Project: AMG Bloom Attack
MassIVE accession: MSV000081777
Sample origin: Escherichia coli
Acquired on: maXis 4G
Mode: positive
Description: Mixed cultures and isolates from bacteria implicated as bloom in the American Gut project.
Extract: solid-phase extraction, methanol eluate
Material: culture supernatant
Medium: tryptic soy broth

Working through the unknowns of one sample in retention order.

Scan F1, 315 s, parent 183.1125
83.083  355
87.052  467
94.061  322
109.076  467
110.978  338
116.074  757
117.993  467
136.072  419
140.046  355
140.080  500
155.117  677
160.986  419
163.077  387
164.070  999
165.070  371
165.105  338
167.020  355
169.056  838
Tentative composition C9H15N2O2+. This scan alone may not settle the call.

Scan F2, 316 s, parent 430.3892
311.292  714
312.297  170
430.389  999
Tentative composition C25H52NO4+. This scan alone may not settle the call.
Fragment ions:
- 430.389: C25H52NO4+ (precursor)
- 311.292: C20H39O2+ (C5H13NO2 lost)

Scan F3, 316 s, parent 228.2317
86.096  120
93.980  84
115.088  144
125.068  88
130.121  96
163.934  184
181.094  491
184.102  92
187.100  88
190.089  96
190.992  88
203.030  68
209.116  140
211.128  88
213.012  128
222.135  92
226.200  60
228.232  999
By mass alone: 86.096 C5H12N+. Possible markers: 86.096 (leucine or isoleucine immonium).

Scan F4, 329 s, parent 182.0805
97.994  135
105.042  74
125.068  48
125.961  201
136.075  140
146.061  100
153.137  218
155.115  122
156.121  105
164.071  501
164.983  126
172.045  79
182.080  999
Likely formula C9H11NO3 ([M+H]+, ion C9H12NO3+).

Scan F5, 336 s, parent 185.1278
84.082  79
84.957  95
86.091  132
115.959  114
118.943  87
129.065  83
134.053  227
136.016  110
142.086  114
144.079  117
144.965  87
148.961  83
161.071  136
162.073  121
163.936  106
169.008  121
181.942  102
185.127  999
Tentative composition C9H17N2O2+. This scan alone may not settle the call. Much of the strong signal is not assigned to this ion.

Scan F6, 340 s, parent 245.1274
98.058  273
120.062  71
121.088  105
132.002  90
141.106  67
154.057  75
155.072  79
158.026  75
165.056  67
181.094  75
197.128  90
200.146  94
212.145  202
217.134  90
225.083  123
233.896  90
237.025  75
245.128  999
The ion is C14H17N2O2+. This scan alone may not settle the call.

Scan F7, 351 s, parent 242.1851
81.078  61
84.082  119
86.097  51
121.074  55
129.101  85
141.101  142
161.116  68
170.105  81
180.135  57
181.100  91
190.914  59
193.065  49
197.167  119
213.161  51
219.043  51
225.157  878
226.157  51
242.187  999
Tentative composition C12H24N3O2+. This scan alone may not settle the call.
Fragment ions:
- 242.187: C12H24N3O2+ (precursor)
- 226.157: C11H20N3O2+ (CH4 lost)
- 225.157: C12H21N2O2+ (NH3 lost)
- 213.161: C11H21N2O2+ (CH3N lost)
- 141.101: C7H13N2O+ (C5H11NO lost)
- 129.101: C6H13N2O+ (C6H11NO lost)
- 121.074: C7H9N2+ (C5H15NO2 lost)
- 86.097: C5H12N+ (C7H12N2O2 lost)
- 84.082: C5H10N+ (C7H14N2O2 lost)

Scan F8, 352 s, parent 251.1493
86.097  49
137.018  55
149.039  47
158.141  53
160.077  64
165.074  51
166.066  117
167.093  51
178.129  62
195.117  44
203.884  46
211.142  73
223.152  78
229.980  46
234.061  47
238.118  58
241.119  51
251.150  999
Tentative composition C12H19N4O2+. This scan alone may not settle the call.

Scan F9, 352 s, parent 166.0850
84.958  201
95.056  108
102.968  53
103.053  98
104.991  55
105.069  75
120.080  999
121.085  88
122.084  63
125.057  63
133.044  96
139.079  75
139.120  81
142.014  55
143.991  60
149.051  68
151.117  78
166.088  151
Tentative composition C9H12NO2+.
Fragment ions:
- 120.080: C8H10N+ (CH2O2 lost)
- 105.069: C8H9+ (CH3NO2 lost)
- 103.053: C8H7+ (CH5NO2 lost)
Candidates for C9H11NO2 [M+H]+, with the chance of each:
- Phenylalanine, NC(Cc1ccccc1)C(=O)O: 0.30
- not listed: 0.70

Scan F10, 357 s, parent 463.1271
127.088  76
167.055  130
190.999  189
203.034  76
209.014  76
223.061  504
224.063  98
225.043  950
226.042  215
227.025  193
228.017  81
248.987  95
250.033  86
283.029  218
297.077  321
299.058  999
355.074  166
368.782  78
The ion is C23H22F3N2O3S+. This scan alone may not settle the call.
Fragment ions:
- 223.061: C9H13F2O2S+
- 190.999: C4H6F3O3S+
- 127.088: C6H11N2O+

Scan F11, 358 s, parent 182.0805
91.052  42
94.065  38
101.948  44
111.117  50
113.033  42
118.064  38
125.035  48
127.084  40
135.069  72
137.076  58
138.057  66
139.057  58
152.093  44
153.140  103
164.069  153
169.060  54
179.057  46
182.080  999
The ion is C9H12NO3+. This scan alone may not settle the call.

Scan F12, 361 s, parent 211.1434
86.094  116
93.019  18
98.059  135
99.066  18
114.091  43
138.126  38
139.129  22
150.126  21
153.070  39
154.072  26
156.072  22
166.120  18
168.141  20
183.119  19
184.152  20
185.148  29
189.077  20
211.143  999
[M+H]+ of C11H18N2O2; a weak lead is Cyclo(proline-leucine), CC(C)CC1NC(=O)C2CCCN2C1=O or something close to it.

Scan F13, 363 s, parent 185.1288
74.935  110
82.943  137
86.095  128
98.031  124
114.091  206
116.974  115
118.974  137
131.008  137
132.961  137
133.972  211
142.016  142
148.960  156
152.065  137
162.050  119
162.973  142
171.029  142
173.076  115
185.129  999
Tentative composition C9H17N2O2+. This scan alone may not settle the call. Much of the strong signal is not assigned to this ion.

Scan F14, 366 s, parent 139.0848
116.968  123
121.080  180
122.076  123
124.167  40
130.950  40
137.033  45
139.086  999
Tentative composition C7H11N2O+.

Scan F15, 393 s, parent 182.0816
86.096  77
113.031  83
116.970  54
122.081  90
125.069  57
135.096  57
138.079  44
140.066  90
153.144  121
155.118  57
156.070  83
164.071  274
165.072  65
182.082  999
Likely formula C9H11NO3 ([M+H]+, ion C9H12NO3+).

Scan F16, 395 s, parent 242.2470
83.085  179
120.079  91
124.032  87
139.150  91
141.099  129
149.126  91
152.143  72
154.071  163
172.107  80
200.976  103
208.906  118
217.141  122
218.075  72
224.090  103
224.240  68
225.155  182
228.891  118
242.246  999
The ion is C15H32NO+. This scan alone may not settle the call.

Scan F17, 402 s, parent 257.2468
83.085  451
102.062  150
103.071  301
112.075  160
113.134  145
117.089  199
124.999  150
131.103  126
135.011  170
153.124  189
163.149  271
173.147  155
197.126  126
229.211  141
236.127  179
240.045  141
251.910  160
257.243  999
By mass alone: 113.134 C8H17+, 83.085 C6H11+.

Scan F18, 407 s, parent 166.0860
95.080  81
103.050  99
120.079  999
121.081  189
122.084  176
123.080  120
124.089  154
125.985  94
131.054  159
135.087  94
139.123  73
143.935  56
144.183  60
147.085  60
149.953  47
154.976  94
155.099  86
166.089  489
The ion is C9H12NO2+.

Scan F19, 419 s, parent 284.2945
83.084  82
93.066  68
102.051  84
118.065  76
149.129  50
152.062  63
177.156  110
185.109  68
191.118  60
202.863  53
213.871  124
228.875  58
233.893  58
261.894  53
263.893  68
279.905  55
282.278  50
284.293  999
The ion is C18H38NO+. This scan alone may not settle the call.

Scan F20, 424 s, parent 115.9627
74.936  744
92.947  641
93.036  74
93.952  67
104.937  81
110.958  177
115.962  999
Reads as inorganic or metal-containing ion.

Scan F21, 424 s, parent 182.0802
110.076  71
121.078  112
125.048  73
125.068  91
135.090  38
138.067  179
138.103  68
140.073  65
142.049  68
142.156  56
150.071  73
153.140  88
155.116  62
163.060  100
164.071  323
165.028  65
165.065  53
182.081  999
The ion is C9H12NO3+. This scan alone may not settle the call.

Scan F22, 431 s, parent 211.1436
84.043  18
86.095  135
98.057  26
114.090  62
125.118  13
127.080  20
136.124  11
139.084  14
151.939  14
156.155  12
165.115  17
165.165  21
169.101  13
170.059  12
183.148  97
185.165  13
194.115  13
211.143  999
Likely formula C11H18N2O2 ([M+H]+, ion C11H19N2O2+). Likely class: Carboxylic acids and derivatives.
Fragment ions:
- 211.143: C11H19N2O2+ (precursor)
- 183.148: C10H19N2O+ (CO lost)
- 114.090: C6H12NO+ (C5H7NO lost)
- 86.095: C5H12N+ (C6H7NO2 lost)
- 84.043: C4H6NO+ (C7H13NO lost)
Candidates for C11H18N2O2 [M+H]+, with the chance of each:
- Cyclo(proline-leucine), CC(C)CC1NC(=O)C2CCCN2C1=O: 0.22
- CCCCC1NC(=O)C2CCCN2C1=O: 0.06
- not listed: 0.72

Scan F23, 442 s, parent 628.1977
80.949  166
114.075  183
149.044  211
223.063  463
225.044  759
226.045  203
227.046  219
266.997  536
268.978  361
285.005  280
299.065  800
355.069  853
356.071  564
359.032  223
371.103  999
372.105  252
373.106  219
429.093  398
Reads as siloxane background ion. This scan alone may not settle the call.

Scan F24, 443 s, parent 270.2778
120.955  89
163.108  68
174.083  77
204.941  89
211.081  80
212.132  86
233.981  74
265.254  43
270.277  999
Tentative composition C17H36NO+. This scan alone may not settle the call.

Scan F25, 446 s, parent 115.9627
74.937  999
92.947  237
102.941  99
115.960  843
Reads as inorganic or metal-containing ion. This scan alone may not settle the call.
